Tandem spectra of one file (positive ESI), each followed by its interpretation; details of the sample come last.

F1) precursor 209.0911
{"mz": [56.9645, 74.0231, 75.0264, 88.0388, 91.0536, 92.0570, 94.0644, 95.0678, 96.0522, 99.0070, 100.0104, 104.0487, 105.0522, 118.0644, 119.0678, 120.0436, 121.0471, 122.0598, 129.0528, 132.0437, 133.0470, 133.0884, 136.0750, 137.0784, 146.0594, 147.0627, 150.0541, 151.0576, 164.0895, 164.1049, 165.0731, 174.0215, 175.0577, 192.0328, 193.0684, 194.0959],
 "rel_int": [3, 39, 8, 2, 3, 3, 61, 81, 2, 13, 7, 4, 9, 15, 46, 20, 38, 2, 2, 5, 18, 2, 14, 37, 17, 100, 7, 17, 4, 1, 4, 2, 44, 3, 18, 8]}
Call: Ion formula C10H13N2O3+; adduct and structure open. Some main peaks are unassigned, so the spectrum may be mixed. RT = 4.6 min

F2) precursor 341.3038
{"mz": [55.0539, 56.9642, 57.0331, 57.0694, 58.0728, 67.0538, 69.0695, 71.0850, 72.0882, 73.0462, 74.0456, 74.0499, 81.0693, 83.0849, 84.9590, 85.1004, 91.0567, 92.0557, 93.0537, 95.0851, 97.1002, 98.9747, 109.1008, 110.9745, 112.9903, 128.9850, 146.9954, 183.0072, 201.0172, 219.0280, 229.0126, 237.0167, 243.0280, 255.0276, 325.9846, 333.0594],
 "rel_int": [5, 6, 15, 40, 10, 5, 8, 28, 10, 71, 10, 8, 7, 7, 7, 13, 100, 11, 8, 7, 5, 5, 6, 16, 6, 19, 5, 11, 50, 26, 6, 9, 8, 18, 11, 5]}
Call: Ion formula C21H41O3+; adduct and structure open. A better scan would help confirm this. Some main peaks are unassigned, so the spectrum may be mixed. RT = 4.6 min

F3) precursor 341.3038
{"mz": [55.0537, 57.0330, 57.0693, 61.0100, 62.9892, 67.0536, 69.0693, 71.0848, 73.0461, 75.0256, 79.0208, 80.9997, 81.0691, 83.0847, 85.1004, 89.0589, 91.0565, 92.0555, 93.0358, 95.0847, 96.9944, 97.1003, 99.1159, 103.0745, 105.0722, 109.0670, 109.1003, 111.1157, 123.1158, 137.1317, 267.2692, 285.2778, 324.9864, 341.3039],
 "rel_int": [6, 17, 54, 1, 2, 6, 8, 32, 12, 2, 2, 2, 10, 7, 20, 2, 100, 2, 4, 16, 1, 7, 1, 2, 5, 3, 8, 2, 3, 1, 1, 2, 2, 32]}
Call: Assigned ions: 95.0847 C7H11+, 85.1004 C6H13+, 81.0691 C6H9+, 71.0848 C5H11+, 57.0693 C4H9+, 57.0330 C3H5O+. Ion formula C21H41O3+; adduct and structure open. Class: Glycerolipids. (p = 1.00). RT = 4.6 min

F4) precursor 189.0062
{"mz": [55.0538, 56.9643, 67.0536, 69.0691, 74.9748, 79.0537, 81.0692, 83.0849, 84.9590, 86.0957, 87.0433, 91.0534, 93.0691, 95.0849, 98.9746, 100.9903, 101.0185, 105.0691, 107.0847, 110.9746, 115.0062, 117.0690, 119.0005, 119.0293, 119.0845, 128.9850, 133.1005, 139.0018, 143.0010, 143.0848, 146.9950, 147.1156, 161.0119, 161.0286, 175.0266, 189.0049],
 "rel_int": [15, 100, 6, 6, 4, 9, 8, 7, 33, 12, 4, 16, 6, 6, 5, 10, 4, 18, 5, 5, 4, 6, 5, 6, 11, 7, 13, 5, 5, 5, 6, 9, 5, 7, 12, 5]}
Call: Probably not a sample metabolite as such: calcium adduct ion, CaC5H9O5+. A better scan would help confirm this. (p = 0.95). RT = 4.6 min

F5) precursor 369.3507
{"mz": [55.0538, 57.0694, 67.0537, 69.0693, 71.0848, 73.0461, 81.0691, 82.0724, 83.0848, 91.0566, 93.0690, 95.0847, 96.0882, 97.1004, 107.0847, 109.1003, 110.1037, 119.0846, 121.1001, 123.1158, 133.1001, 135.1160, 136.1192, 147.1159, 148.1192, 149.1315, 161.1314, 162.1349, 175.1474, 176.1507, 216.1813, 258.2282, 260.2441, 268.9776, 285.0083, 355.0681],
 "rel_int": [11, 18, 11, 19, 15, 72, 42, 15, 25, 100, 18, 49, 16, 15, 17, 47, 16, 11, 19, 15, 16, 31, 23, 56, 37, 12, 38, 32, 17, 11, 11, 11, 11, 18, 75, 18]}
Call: Ion formula C27H45+; adduct and structure open. Class: Steroids and steroid derivatives. A better scan would help confirm this. (p = 0.98). RT = 4.6 min.
Chance of each structure: Cholestan-3-One, CC(C)CCCC(C)C1CCC2C3CCC4CC(=O)CCC4(C)C3CCC12C as [M+H-H2O]+, p=16% | 5-beta-cholestan-3-beta,6-beta-diol, CC(C)CCCC(C)C1CCC2C3CC(O)C4CC(O)CCC4(C)C3CCC12C as [M+H-2H2O]+, p=6% | 5beta-cholestane-3alpha,7alpha-diol, CC(C)CCCC(C)C1CCC2C3C(O)CC4CC(O)CCC4(C)C3CCC12C as [M+H-2H2O]+, p=6% | 5alpha-Hydroxycholesterol, CC(C)CCCC(C)C1CCC2C3CCC4(O)CC(O)CCC4(C)C3CCC12C as [M+H-2H2O]+, p=5% | CC(C)CCCC(C)C1CCC2C3CCC4CC(O)CC(O)C4(C)C3CCC12C as [M+H-2H2O]+, p=5% | something else, p=62%

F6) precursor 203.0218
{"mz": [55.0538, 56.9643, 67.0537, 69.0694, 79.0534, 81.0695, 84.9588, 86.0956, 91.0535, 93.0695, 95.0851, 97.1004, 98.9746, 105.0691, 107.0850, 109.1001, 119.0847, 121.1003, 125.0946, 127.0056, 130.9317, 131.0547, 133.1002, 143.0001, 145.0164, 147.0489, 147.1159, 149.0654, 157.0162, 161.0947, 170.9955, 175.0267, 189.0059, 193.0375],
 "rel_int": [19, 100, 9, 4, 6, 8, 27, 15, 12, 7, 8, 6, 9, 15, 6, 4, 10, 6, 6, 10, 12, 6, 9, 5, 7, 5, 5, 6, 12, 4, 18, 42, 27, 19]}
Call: Probably not a sample metabolite as such: calcium adduct ion, CaC6H11O5+. (p = 0.62). RT = 4.5 min

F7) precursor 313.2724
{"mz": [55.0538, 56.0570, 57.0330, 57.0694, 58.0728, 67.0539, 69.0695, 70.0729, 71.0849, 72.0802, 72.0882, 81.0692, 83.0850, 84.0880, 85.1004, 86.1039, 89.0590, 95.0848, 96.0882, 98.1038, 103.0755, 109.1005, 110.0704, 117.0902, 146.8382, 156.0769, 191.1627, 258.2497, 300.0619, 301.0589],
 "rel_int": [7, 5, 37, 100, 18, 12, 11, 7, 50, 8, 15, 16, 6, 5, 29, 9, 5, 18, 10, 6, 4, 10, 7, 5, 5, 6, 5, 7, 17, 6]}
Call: Assigned ions: 85.1004 C6H13+, 71.0849 C5H11+, 57.0694 C4H9+, 57.0330 C3H5O+. Likely the lipid MG 16:0 (C19H38O4, [M+H-H2O]+). (p = 0.89). RT = 4.6 min

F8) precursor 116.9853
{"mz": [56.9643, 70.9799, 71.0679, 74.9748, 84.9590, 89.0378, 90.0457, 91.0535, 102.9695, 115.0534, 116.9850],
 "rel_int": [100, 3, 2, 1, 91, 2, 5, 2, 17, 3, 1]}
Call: Likely inorganic or metal-containing ion. (p = 0.80). RT = 4.6 min

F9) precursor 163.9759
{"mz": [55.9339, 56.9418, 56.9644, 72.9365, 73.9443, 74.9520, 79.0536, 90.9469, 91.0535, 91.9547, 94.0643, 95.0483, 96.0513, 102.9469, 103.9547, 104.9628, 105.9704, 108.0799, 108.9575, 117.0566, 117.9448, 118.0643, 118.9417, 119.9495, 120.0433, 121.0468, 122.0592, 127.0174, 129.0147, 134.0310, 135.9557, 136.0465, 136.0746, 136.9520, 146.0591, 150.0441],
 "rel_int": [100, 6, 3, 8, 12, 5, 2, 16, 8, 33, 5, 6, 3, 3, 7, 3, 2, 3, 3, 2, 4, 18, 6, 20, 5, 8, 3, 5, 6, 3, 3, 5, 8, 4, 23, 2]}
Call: Probably not a sample metabolite as such: iron adduct ion, FeC3H8O4+. (p = 0.97). RT = 4.6 min

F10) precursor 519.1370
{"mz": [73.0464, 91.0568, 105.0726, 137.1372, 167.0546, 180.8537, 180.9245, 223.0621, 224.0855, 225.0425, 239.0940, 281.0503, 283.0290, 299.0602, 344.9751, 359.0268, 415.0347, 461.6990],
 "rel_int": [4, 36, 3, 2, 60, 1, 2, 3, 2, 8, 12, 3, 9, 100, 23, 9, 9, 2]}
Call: Likely siloxane background ion. (p = 0.95). RT = 4.6 min

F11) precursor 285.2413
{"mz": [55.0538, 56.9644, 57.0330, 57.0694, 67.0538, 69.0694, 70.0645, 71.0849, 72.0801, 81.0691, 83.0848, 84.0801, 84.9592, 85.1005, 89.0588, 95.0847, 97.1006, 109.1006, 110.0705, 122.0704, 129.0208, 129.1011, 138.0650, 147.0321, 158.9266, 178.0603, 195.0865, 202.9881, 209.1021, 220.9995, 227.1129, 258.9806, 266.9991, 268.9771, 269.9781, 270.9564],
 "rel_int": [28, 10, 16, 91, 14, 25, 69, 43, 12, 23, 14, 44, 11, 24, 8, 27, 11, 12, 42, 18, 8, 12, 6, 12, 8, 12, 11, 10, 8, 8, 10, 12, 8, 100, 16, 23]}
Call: By mass alone: 84.0801 C5H10N+, 71.0849 C5H11+, 70.0645 C4H8N+, 57.0694 C4H9+, 55.0538 C4H7+. RT = 4.6 min

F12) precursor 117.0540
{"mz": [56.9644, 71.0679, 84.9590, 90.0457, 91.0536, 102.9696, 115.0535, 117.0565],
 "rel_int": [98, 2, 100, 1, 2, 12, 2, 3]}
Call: Best ion formula, uncertain: C5H9O3+. The call may need more than this one scan. Some main peaks are unassigned, so the spectrum may be mixed. RT = 4.6 min

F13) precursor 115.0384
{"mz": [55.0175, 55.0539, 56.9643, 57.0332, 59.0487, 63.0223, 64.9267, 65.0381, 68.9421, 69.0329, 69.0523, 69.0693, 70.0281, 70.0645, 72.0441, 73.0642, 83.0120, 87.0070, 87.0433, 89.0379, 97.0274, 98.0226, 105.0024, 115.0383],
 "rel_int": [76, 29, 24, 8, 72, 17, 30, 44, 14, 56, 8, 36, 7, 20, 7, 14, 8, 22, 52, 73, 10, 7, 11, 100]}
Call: Neutral losses: CO to 87.0433, C2H4 to 87.0070, CH2O2 to 69.0329, C2H4O2 to 55.0175. By mass alone: 87.0433 C4H7O2+, 69.0329 C4H5O+, 65.0381 C5H5+, 59.0487 C3H7O+, 55.0175 C3H3O+. RT = 4.6 min

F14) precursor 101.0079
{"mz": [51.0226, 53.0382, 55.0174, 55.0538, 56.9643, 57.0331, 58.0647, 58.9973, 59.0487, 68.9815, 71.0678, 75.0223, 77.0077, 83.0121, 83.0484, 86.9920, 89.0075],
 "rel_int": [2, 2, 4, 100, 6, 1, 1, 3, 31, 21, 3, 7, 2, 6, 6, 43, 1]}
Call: Probably not a sample metabolite as such: magnesium adduct ion, MgC2H5O3+. A better scan would help confirm this. (p = 0.95). RT = 4.6 min

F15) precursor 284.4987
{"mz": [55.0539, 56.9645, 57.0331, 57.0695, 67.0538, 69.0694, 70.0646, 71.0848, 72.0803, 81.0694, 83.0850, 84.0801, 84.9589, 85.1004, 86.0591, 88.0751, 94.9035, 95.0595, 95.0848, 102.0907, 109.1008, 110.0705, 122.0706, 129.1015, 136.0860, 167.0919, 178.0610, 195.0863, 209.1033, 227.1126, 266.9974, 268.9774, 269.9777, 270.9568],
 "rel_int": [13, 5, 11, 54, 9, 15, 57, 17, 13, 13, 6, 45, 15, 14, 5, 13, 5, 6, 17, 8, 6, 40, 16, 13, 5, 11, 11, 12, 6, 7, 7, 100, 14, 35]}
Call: By mass alone: 84.0801 C5H10N+, 71.0848 C5H11+, 70.0646 C4H8N+, 69.0694 C5H9+, 57.0695 C4H9+. RT = 4.6 min

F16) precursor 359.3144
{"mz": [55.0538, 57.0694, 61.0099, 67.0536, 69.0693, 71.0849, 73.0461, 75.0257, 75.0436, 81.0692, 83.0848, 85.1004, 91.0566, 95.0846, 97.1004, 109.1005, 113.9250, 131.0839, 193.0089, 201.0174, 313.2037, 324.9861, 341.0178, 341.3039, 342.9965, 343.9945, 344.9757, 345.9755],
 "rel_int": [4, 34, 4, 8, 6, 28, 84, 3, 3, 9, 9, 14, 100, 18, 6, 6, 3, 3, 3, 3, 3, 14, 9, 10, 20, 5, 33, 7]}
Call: Ion formula C21H43O4+; adduct and structure open. Some main peaks are unassigned, so the spectrum may be mixed. RT = 4.6 min

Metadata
Organism or sample type: Homo sapiens
Acquired on: Orbitrap Fusion Lumos
Method: C18 HSS T3, positive mode
Material: plasma (NIST RM 8231 suite)
Group: suite 3 material C
Extract: cold ethanol protein precipitation
Project: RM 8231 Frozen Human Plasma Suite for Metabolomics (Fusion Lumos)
